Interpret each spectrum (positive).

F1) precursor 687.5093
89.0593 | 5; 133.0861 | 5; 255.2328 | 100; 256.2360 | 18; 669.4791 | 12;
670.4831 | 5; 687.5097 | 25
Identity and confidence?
Tentative composition C35H73O12+. The selected precursor is its M+2 isotope peak. Estimated probability 0.70. RT 414 s.

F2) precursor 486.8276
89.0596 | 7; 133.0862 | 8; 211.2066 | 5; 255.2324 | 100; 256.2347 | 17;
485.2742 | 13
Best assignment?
By mass alone: 89.0596 C4H9O2+. No formula scored well. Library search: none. RT 408 s.

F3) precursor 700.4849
87.0429 | 17 <C4H7O2+>; 133.0853 | 6; 227.2010 | 100 <C14H27O2+>; 228.2052 | 18; 697.3696 | 5;
698.3773 | 5; 700.4839 | 93 <C34H70NO13+ (precursor)>
What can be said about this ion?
Tentatively CCCCCCCCCCCC(=O)OCCOCCOCCOCCOCCOCCOCCOCCOCCOCCOC(C)=O or a related isomer (C34H66O13, [M+NH4]+). Likely class: Fatty Acyls. Estimated probability 0.51. RT 406 s.
Candidates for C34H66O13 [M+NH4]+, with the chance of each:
CCCCCCCCCCCC(=O)OCCOCCOCCOCCOCCOCCOCCOCCOCCOCCOC(C)=O, p=0.23
CCCCCCCCCCCC(=O)OCCOCCOCCOCCOCCOCCOCCOCCOCCOCCC(=O)OC, p=0.23
something else, p=0.54

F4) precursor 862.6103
89.0592 | 6 <C4H9O2+>; 133.0859 | 8; 255.2328 | 100 <C16H31O2+>; 256.2356 | 16; 862.6109 | 44 <C42H88NO16+ (precursor)>
Annotation?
Likely CCCCCCCCCCCCCC(=O)OCCOCCOCCOCCOCCOCCOCCOCCOCCOCCOCCOCCOCCOCCO or a close isomer (C42H84O16, [M+NH4]+). Likely class: Fatty Acyls. Estimated probability 0.78. RT 411 s.
Candidates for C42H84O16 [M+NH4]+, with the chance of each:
CCCCCCCCCCCCCC(=O)OCCOCCOCCOCCOCCOCCOCCOCCOCCOCCOCCOCCOCCOCCO, p=0.78
something else, p=0.22

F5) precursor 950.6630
89.0595 | 8 <C4H9O2+>; 133.0859 | 7; 255.2327 | 100 <C16H31O2+>; 256.2361 | 14; 950.6625 | 40 <C46H96NO18+ (precursor)>
What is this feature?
Likely CCCCCCCCCCCCCC(=O)OCCOCCOCCOCCOCCOCCOCCOCCOCCOCCOCCOCCOCCOCCOCCOCCO or a close isomer (C46H92O18, [M+NH4]+). Likely class: Fatty Acyls. Estimated probability 0.74. RT 409 s.
Candidates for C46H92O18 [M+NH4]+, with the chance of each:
CCCCCCCCCCCCCC(=O)OCCOCCOCCOCCOCCOCCOCCOCCOCCOCCOCCOCCOCCOCCOCCOCCO, p=0.74
something else, p=0.26

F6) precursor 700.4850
87.0434 | 14 <C4H7O2+>; 89.0584 | 5; 133.0857 | 12; 227.2005 | 100 <C14H27O2+>; 228.2033 | 17;
229.2056 | 5; 697.3782 | 7; 698.4354 | 5; 700.4843 | 48 <C34H70NO13+ (precursor)>
Best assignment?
Likely CCCCCCCCCCCC(=O)OCCOCCOCCOCCOCCOCCOCCOCCOCCOCCOC(C)=O or a close isomer (C34H66O13, [M+NH4]+). Likely class: Fatty Acyls. Estimated probability 0.75. RT 405 s.
Candidates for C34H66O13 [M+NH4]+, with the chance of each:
CCCCCCCCCCCC(=O)OCCOCCOCCOCCOCCOCCOCCOCCOCCOCCOC(C)=O, p=0.75
something else, p=0.25

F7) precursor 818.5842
89.0590 | 6 <C4H9O2+>; 133.0859 | 8; 255.2325 | 100 <C16H31O2+>; 256.2361 | 17; 801.5566 | 6 <C40H81O15+ (loss of NH3)>;
818.5836 | 77 <C40H84NO15+ (precursor)>
Identity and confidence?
Likely CCCCCCCCCCCCCC(=O)OCCOCCOCCOCCOCCOCCOCCOCCOCCOCCOCCOCCOCCO or a close isomer (C40H80O15, [M+NH4]+). Likely class: Fatty Acyls. Estimated probability 0.78. RT 411 s.
Candidates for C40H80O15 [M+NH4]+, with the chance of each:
CCCCCCCCCCCCCC(=O)OCCOCCOCCOCCOCCOCCOCCOCCOCCOCCOCCOCCOCCO, p=0.78
something else, p=0.22

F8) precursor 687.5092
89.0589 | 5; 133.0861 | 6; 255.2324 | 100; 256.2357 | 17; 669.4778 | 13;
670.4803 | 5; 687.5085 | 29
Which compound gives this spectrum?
Tentative composition C35H73O12+. Likely class: Organooxygen compounds. The selected precursor is its M+2 isotope peak. Estimated probability 0.73. RT 416 s.

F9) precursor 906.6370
89.0594 | 8 <C4H9O2+>; 133.0846 | 8; 255.2328 | 100 <C16H31O2+>; 256.2347 | 15; 906.6359 | 41 <C44H92NO17+ (precursor)>
Best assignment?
Likely CCCCCCCCCCCCCC(=O)OCCOCCOCCOCCOCCOCCOCCOCCOCCOCCOCCOCCOCCOCCOCCO or a close isomer (C44H88O17, [M+NH4]+). Likely class: Fatty Acyls. Estimated probability 0.78. RT 408 s.
Candidates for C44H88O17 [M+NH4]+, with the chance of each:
CCCCCCCCCCCCCC(=O)OCCOCCOCCOCCOCCOCCOCCOCCOCCOCCOCCOCCOCCOCCOCCO, p=0.78
something else, p=0.22

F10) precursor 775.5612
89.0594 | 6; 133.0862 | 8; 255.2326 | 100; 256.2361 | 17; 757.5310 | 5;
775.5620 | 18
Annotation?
Tentative composition C39H81O14+. The selected precursor is its M+2 isotope peak. Estimated probability 0.64. RT 411 s.

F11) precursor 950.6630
89.0587 | 5 <C4H9O2+>; 133.0851 | 6; 177.1126 | 7; 255.2322 | 100 <C16H31O2+>; 256.2358 | 19;
950.6627 | 49 <C46H96NO18+ (precursor)>
Which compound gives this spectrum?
Likely CCCCCCCCCCCCCC(=O)OCCOCCOCCOCCOCCOCCOCCOCCOCCOCCOCCOCCOCCOCCOCCOCCO or a close isomer (C46H92O18, [M+NH4]+). Likely class: Fatty Acyls. Estimated probability 0.73. RT 407 s.
Candidates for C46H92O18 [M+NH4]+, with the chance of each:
CCCCCCCCCCCCCC(=O)OCCOCCOCCOCCOCCOCCOCCOCCOCCOCCOCCOCCOCCOCCOCCOCCO, p=0.73
something else, p=0.27

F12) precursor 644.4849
133.0857 | 5; 255.2325 | 100 <C16H31O2+>; 256.2360 | 19; 625.4532 | 11; 642.4797 | 39
Annotation?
Tentative composition C34H71KNO7+. This ion alone may not settle the call. Estimated probability 0.60. RT 415 s.

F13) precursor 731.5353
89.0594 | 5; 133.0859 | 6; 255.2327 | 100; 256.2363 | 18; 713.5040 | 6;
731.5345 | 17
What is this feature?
Tentative composition C37H77O13+. The selected precursor is its M+2 isotope peak. Estimated probability 0.51. RT 412 s.

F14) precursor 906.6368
89.0589 | 7 <C4H9O2+>; 133.0863 | 11; 177.1137 | 5; 255.2327 | 100 <C16H31O2+>; 256.2374 | 15;
906.6374 | 42 <C44H92NO17+ (precursor)>
Which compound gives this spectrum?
Likely CCCCCCCCCCCCCC(=O)OCCOCCOCCOCCOCCOCCOCCOCCOCCOCCOCCOCCOCCOCCOCCO or a close isomer (C44H88O17, [M+NH4]+). Likely class: Fatty Acyls. Estimated probability 0.78. RT 411 s.
Candidates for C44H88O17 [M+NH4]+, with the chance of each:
CCCCCCCCCCCCCC(=O)OCCOCCOCCOCCOCCOCCOCCOCCOCCOCCOCCOCCOCCOCCOCCO, p=0.78
something else, p=0.22

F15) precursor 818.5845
89.0590 | 5 <C4H9O2+>; 133.0860 | 7; 255.2324 | 100 <C16H31O2+>; 256.2360 | 16; 818.5837 | 47 <C40H84NO15+ (precursor)>
What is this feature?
Likely CCCCCCCCCCCCCC(=O)OCCOCCOCCOCCOCCOCCOCCOCCOCCOCCOCCOCCOCCO or a close isomer (C40H80O15, [M+NH4]+). Likely class: Fatty Acyls. Estimated probability 0.78. RT 412 s.
Candidates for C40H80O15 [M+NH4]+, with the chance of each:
CCCCCCCCCCCCCC(=O)OCCOCCOCCOCCOCCOCCOCCOCCOCCOCCOCCOCCOCCO, p=0.78
something else, p=0.22

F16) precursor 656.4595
87.0440 | 18 <C4H7O2+>; 89.0582 | 4; 133.0855 | 5; 227.2015 | 100 <C14H27O2+>; 228.2039 | 18;
656.4557 | 51 <C32H66NO12+ (precursor)>
Annotation?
Likely CCCCCCCCCCCC(=O)OCCOCCOCCOCCOCCOCCOCCOCCOCCOC(C)=O or a close isomer (C32H62O12, [M+NH4]+). Likely class: Fatty Acyls. Estimated probability 0.70. RT 408 s.
Candidates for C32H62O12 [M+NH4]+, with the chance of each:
CCCCCCCCCCCC(=O)OCCOCCOCCOCCOCCOCCOCCOCCOCCOC(C)=O, p=0.70
something else, p=0.30

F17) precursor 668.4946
133.0849 | 24; 227.2012 | 93 <C14H27O2+>; 307.2643 | 54 <C20H35O2+>; 325.2762 | 86 <C23H35N+•>; 427.2787 | 21;
487.3034 | 29; 547.3268 | 23; 607.3509 | 39; 665.3839 | 26; 668.4921 | 100 <C34H70NO11+ (precursor)>
What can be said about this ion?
Tentative composition C34H70NO11+. This spectrum alone may not be enough to confirm it. Estimated probability 0.62. RT 404 s.

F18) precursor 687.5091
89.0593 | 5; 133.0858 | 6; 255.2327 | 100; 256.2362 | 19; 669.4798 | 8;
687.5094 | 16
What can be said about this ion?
Tentative composition C35H73O12+. The selected precursor is its M+2 isotope peak. Estimated probability 0.70. RT 413 s.

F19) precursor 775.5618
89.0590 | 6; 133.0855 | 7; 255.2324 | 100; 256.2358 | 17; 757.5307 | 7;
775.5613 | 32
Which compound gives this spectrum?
Tentative composition C39H81O14+. The selected precursor is its M+2 isotope peak. Estimated probability 0.63. RT 412 s.

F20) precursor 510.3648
227.2010 | 100 <C14H27O2+>; 228.2035 | 13; 255.2314 | 27 <C16H31O2+>; 256.2356 | 5; 510.3644 | 27 <C25H52NO9+ (precursor)>
What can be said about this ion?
Tentative composition C25H52NO9+. Estimated probability 0.66. RT 409 s.
Candidates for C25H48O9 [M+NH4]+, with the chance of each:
CCCCCCCCCCCC(=O)OCCOCCOCCOCCOCCOCC(=O)OC, p=0.42
CCCCCCCCCCCC(=O)OCCOCCOCCOCCOCCOCCC(=O)O, p=0.12
something else, p=0.46

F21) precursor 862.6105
89.0586 | 7 <C4H9O2+>; 133.0857 | 8; 255.2323 | 100 <C16H31O2+>; 256.2360 | 16; 862.6111 | 42 <C42H88NO16+ (precursor)>
What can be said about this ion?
Likely CCCCCCCCCCCCCC(=O)OCCOCCOCCOCCOCCOCCOCCOCCOCCOCCOCCOCCOCCOCCO or a close isomer (C42H84O16, [M+NH4]+). Likely class: Fatty Acyls. Estimated probability 0.78. RT 409 s.
Candidates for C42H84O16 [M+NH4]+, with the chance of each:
CCCCCCCCCCCCCC(=O)OCCOCCOCCOCCOCCOCCOCCOCCOCCOCCOCCOCCOCCOCCO, p=0.78
something else, p=0.22

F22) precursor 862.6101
89.0592 | 7 <C4H9O2+>; 133.0856 | 8; 255.2327 | 100 <C16H31O2+>; 256.2361 | 17; 862.6112 | 46 <C42H88NO16+ (precursor)>
What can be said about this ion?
Likely CCCCCCCCCCCCCC(=O)OCCOCCOCCOCCOCCOCCOCCOCCOCCOCCOCCOCCOCCOCCO or a close isomer (C42H84O16, [M+NH4]+). Likely class: Fatty Acyls. Estimated probability 0.78. RT 412 s.
Candidates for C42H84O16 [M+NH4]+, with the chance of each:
CCCCCCCCCCCCCC(=O)OCCOCCOCCOCCOCCOCCOCCOCCOCCOCCOCCOCCOCCOCCO, p=0.78
something else, p=0.22

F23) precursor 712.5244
89.0595 | 16 <C4H9O2+>; 133.0843 | 24; 177.1108 | 14; 199.1323 | 19 <C11H19O3+>; 227.1995 | 18 <C14H27O2+>;
307.2637 | 42 <C20H35O2+>; 308.2639 | 17; 325.2753 | 63 <C23H35N+•>; 326.2773 | 16; 712.5186 | 100 <C36H74NO12+ (precursor)>
What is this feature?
Tentative composition C36H74NO12+. Estimated probability 0.74. RT 404 s.

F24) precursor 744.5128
87.0442 | 14 <C4H7O2+>; 89.0597 | 5 <C4H9O2+>; 227.2012 | 100 <C14H27O2+>; 228.2064 | 17; 744.5105 | 46 <C36H74NO14+ (precursor)>
Annotation?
Tentatively CCCCCCCCCCCC(=O)OCCOCCOCCOCCOCCOCCOCCOCCOCCOCCOCCOC(C)=O or a related isomer (C36H70O14, [M+NH4]+). Likely class: Fatty Acyls. Estimated probability 0.66. RT 406 s.
Candidates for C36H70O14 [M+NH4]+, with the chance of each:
CCCCCCCCCCCC(=O)OCCOCCOCCOCCOCCOCCOCCOCCOCCOCCOCCOC(C)=O, p=0.66
something else, p=0.34

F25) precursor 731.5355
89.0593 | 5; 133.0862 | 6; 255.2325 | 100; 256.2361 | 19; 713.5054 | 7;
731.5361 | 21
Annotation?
By mass alone: 89.0593 C4H9O2+. No formula scored well. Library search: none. RT 414 s.

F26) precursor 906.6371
89.0591 | 6 <C4H9O2+>; 133.0855 | 7; 255.2325 | 100 <C16H31O2+>; 256.2356 | 18; 906.6368 | 74 <C44H92NO17+ (precursor)>
What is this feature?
Likely CCCCCCCCCCCCCC(=O)OCCOCCOCCOCCOCCOCCOCCOCCOCCOCCOCCOCCOCCOCCOCCO or a close isomer (C44H88O17, [M+NH4]+). Likely class: Fatty Acyls. Estimated probability 0.78. RT 409 s.
Candidates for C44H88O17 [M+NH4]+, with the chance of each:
CCCCCCCCCCCCCC(=O)OCCOCCOCCOCCOCCOCCOCCOCCOCCOCCOCCOCCOCCOCCOCCO, p=0.78
something else, p=0.22

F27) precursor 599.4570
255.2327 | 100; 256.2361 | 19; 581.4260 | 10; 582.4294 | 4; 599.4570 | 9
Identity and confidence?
Tentative composition C31H65O10+. The selected precursor is its M+2 isotope peak. Estimated probability 0.54. RT 415 s.

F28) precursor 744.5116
87.0434 | 20 <C4H7O2+>; 89.0587 | 4 <C4H9O2+>; 227.2005 | 100 <C14H27O2+>; 228.2049 | 15; 744.5067 | 60 <C36H74NO14+ (precursor)>
What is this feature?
Tentatively CCCCCCCCCCCC(=O)OCCOCCOCCOCCOCCOCCOCCOCCOCCOCCOCCOC(C)=O or a related isomer (C36H70O14, [M+NH4]+). Likely class: Fatty Acyls. Estimated probability 0.69. RT 405 s.
Candidates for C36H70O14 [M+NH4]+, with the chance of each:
CCCCCCCCCCCC(=O)OCCOCCOCCOCCOCCOCCOCCOCCOCCOCCOCCOC(C)=O, p=0.69
something else, p=0.31

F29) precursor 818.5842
89.0588 | 6 <C4H9O2+>; 133.0859 | 7; 255.2326 | 100 <C16H31O2+>; 256.2355 | 16; 801.5544 | 5 <C40H81O15+ (loss of NH3)>;
818.5838 | 74 <C40H84NO15+ (precursor)>
Which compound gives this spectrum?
Likely CCCCCCCCCCCCCC(=O)OCCOCCOCCOCCOCCOCCOCCOCCOCCOCCOCCOCCOCCO or a close isomer (C40H80O15, [M+NH4]+). Likely class: Fatty Acyls. Estimated probability 0.78. RT 410 s.
Candidates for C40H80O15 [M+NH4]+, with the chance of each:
CCCCCCCCCCCCCC(=O)OCCOCCOCCOCCOCCOCCOCCOCCOCCOCCOCCOCCOCCO, p=0.78
something else, p=0.22

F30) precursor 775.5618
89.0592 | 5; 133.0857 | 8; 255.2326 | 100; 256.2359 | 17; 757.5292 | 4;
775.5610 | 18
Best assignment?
Tentative composition C39H81O14+. The selected precursor is its M+2 isotope peak. Estimated probability 0.54. RT 413 s.

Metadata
Organism: Homo sapiens
MS platform: maXis
Study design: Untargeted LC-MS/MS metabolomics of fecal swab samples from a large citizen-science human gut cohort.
Material: feces
Extract: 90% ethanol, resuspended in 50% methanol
Data set: AmericanGut3K dataset
Accession: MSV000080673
